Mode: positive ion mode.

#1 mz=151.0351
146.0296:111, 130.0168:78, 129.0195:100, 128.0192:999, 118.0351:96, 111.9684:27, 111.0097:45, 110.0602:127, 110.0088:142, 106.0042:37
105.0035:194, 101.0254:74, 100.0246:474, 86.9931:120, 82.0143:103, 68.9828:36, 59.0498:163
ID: Likely magnesium adduct ion: MgC5H7N2O2+. Confidence 0.79. RT 38 s.

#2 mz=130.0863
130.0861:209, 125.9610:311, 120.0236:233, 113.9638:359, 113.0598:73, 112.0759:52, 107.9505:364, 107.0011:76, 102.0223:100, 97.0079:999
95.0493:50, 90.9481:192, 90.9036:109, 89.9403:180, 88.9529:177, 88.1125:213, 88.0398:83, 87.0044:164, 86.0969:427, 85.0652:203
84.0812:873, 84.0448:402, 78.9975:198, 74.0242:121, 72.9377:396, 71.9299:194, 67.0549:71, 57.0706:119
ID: Composition C6H12NO2+; not identified further. Much of the strong signal is not assigned to this ion. RT 42 s.

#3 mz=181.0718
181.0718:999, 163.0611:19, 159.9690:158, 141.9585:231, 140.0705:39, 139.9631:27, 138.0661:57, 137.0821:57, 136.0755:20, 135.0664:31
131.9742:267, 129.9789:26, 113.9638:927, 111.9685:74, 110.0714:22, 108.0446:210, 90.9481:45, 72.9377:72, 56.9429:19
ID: Composition C7H9N4O2+; not identified further. Much of the strong signal is not assigned to this ion. RT 38 s.

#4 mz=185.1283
185.1283:208 (C9H17N2O2+ precursor), 163.9399:35, 143.1178:138 (C7H15N2O+ (C2H2O lost)), 128.9507:21, 127.0946:84, 126.0914:999 (C7H12NO+ (C2H5NO lost)), 125.1074:266 (C7H13N2+ (C2H4O2 lost)), 117.9798:38, 114.9564:24, 100.0760:62 (C5H10NO+ (C4H7NO lost))
98.0604:63 (C5H8NO+ (C4H9NO lost)), 84.9602:52
ID: [M+H]+ of C9H16N2O2; best candidate, uncertain: N-[3-(2-oxopyrrolidin-1-yl)propyl]acetamide, CC(=O)NCCCN1CCCC1=O. Confidence 0.51. RT 40 s.
Candidates for C9H16N2O2 [M+H]+, with the chance of each: N-[3-(2-oxopyrrolidin-1-yl)propyl]acetamide, CC(=O)NCCCN1CCCC1=O: 51% | not listed: 49%

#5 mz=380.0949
380.0932:187 (C15H19NNaO9+ precursor), 352.8975:82, 326.1811:82, 272.8534:89, 242.9890:92, 205.0663:137, 204.0630:999 (C9H11NNaO3+ (C6H8O6 lost)), 165.9793:78, 148.9365:82, 113.0438:80
89.9714:71, 84.0978:74, 80.9483:172, 78.0561:65, 71.9733:66, 53.0311:71
ID: C15H19NNaO9+; most likely C15H19NO9 as [M+Na]+. No structure assigned. This scan alone may not settle the call. Confidence 0.91. RT 36 s.

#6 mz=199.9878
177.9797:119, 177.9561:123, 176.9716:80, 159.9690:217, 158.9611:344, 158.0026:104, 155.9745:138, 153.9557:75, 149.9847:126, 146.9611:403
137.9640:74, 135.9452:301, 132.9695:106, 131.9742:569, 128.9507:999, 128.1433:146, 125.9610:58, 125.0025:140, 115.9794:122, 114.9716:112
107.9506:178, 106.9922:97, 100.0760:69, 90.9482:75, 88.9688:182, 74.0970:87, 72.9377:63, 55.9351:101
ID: Likely inorganic or metal-containing ion. Confidence 0.80. RT 35 s.

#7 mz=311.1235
287.9844:145, 280.0653:62, 255.2494:46, 209.0658:50, 182.0810:205 (C9H12NO3+ from *NC(Cc1ccc(O)cc1)C(=O)O), 180.0878:999 (C6H14NO5+ (C8H5NO lost)), 165.0545:226 (C9H9O3+ from *C(Cc1ccc(O)cc1)C(=O)O), 136.0755:339 (C8H10NO+ tyrosine immonium), 123.0439:58 (C7H7O2+ (C7H12N2O4 lost)), 84.0448:76 (C4H6NO+)
80.9483:55, 72.0359:47
ID: [M+H]+ of C14H18N2O6, probably Glutamyltyrosine, NC(CCC(=O)NC(Cc1ccc(O)cc1)C(=O)O)C(=O)O. This scan alone may not settle the call. Confidence 0.83. RT 36 s.
Candidates for C14H18N2O6 [M+H]+, with the chance of each: Glutamyltyrosine, NC(CCC(=O)NC(Cc1ccc(O)cc1)C(=O)O)C(=O)O: 83% | not listed: 17%

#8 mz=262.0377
262.0372:100 (C9H12NO6S+ precursor), 200.1301:37, 183.0844:101, 182.0810:999 (C9H12NO3+ (SO3 lost)), 173.8751:36, 167.0576:47, 166.0291:39, 164.9202:187, 150.0546:46 (C8H8NO2+ (CH4O4S lost)), 142.9384:109
140.0968:33, 140.0705:122 (C7H10NO2+ (C2H2O4S lost)), 128.9799:32, 109.0481:65, 108.0446:699 (C6H6NO+ (C3H6O5S lost)), 97.9612:35, 94.0767:38, 82.9454:101, 80.9484:115, 75.0597:31
74.8768:30, 71.0853:31, 66.8875:30, 65.0118:31, 51.9559:31
ID: Ion formula probably C9H12NO6S+. This ion alone may not settle the call. Confidence 0.64. RT 38 s.

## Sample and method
Source: Homo sapiens
Acquired on: Q Exactive
Material: blood plasma
Title: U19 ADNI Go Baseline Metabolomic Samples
